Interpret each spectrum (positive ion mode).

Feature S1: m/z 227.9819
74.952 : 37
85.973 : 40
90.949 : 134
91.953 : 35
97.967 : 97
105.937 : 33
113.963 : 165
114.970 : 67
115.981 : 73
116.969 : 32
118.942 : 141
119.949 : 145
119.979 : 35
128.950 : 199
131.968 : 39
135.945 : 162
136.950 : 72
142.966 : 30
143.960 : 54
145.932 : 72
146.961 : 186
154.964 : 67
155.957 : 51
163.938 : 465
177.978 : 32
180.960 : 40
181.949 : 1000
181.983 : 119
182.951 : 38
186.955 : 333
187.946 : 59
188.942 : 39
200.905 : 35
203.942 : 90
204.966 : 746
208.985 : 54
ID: Reads as inorganic or metal-containing ion. Elutes at 10.9 min.

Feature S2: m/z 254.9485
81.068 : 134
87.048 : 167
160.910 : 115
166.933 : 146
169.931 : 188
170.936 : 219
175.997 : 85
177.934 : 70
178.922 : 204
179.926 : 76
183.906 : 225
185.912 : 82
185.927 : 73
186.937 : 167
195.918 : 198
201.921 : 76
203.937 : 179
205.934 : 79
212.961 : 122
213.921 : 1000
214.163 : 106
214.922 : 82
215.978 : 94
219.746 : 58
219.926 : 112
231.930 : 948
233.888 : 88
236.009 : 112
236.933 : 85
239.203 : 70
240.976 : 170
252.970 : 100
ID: Reads as inorganic or metal-containing ion. Elutes at 10.9 min.

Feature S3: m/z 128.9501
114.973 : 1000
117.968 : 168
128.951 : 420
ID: Best ion formula, uncertain: C2H3Cl2O2+. A better scan would help confirm this. Much of the strong signal is not assigned to this ion. Elutes at 10.9 min.

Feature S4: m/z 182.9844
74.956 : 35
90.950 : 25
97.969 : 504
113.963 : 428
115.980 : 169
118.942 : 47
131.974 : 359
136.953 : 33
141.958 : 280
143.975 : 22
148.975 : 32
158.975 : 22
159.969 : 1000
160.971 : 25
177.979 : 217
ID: Reads as inorganic or metal-containing ion. Elutes at 11.0 min.

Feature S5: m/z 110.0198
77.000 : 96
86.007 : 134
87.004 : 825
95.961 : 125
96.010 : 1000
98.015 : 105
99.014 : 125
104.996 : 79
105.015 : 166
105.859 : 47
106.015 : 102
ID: Probably not a sample metabolite as such: magnesium adduct ion, MgC2H7O2Na+. A better scan would help confirm this. Elutes at 11.0 min.

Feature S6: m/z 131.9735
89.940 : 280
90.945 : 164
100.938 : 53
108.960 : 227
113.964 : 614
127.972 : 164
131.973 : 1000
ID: Reads as inorganic or metal-containing ion. Elutes at 11.0 min.

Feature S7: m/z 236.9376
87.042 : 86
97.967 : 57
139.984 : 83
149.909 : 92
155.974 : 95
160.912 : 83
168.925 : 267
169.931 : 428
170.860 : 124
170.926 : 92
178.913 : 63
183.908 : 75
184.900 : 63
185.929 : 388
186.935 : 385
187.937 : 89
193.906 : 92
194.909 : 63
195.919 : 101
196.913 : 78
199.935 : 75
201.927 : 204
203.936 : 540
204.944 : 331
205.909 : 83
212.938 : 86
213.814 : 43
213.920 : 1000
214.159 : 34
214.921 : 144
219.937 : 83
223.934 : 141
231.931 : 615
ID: Reads as inorganic or metal-containing ion. Elutes at 11.1 min.

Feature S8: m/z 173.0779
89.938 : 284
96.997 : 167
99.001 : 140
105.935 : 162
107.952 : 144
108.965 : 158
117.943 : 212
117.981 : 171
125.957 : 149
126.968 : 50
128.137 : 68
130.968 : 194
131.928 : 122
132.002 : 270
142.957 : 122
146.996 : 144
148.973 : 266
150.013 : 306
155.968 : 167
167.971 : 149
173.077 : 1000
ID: Reads as inorganic or metal-containing ion. A better scan would help confirm this. Elutes at 11.1 min.

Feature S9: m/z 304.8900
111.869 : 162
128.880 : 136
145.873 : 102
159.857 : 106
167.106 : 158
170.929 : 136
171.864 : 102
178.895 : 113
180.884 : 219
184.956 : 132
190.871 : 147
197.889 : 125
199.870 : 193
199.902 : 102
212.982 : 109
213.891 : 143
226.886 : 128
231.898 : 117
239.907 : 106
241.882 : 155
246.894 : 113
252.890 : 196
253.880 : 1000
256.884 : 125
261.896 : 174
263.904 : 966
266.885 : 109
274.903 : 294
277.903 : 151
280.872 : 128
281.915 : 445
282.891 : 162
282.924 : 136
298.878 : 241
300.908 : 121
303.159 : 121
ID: Reads as inorganic or metal-containing ion. Elutes at 11.1 min.

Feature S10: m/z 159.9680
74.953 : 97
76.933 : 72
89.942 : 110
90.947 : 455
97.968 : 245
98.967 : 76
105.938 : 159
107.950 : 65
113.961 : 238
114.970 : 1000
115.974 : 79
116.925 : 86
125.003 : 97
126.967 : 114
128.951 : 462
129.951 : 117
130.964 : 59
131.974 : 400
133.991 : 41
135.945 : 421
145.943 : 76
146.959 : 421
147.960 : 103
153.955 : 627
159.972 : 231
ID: Reads as inorganic or metal-containing ion. Elutes at 11.2 min.

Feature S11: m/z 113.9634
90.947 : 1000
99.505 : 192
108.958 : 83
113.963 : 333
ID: Probably not a sample metabolite as such: iron adduct ion, FeC2H4NO+. A better scan would help confirm this. Elutes at 11.4 min.

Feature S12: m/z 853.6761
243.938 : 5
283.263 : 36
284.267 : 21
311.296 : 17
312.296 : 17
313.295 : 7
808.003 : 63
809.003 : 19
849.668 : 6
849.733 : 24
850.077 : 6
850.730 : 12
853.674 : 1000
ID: Best ion formula, uncertain: C48H94NaO10+. This ion alone may not settle the call. Elutes at 11.7 min.

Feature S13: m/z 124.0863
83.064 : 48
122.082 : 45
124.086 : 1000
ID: The ion is C6H10N3+. A better scan would help confirm this. Elutes at 12.2 min.

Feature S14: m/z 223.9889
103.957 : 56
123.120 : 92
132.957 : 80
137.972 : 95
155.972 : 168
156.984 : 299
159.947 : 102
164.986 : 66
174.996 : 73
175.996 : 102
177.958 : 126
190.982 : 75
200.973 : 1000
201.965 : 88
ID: Reads as inorganic or metal-containing ion. Elutes at 12.2 min.

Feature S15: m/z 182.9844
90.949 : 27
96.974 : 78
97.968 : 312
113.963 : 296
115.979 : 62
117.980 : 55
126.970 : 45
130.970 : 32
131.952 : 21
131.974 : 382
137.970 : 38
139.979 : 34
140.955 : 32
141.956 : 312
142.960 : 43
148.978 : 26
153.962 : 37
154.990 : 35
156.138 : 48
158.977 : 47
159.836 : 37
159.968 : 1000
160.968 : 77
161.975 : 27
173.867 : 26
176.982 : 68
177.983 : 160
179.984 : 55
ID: Reads as inorganic or metal-containing ion. Elutes at 12.6 min.

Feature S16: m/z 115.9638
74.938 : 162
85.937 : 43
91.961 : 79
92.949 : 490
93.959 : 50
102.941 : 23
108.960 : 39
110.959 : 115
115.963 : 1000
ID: Reads as inorganic or metal-containing ion. Elutes at 12.7 min.

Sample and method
Source: Homo sapiens
Acquired on: maXis
Study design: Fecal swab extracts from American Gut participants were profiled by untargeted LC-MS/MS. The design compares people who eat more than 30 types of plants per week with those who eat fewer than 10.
Material: feces (swab extract)
Extract: 90% ethanol-water
Project: AMG Veg 500 09222016
Tags: fecal, American Gut, plant eaters
Accession: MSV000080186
